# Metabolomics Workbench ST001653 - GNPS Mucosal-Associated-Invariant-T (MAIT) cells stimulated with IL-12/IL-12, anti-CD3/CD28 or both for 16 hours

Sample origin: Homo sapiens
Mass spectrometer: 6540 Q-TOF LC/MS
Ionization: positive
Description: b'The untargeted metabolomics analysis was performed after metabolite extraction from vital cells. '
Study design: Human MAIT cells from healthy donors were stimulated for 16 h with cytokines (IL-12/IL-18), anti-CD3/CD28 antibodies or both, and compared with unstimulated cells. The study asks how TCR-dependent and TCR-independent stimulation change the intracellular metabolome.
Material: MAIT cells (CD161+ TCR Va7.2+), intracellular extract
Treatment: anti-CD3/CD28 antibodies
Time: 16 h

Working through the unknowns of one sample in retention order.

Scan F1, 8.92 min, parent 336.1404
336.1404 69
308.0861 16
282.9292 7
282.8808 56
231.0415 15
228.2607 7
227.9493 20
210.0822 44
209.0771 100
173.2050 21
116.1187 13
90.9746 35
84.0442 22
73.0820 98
Small ions: 116.1187 C5H14N3+, 84.0442 C4H6NO+. Possible markers: 84.0442 (glutamate or glutamine fragment).

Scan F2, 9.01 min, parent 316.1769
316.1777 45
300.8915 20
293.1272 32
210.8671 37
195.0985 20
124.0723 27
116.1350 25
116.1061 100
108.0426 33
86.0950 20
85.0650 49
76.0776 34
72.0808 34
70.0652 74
Small ions: 85.0650 C5H9O+, 72.0808 C4H10N+, 70.0652 C4H8N+. Possible markers: 70.0652 (proline immonium).

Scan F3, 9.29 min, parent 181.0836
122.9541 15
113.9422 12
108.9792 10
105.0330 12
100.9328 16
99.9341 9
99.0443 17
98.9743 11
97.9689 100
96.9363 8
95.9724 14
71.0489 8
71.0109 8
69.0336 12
Small ions: 99.0443 C5H7O2+, 69.0336 C4H5O+.
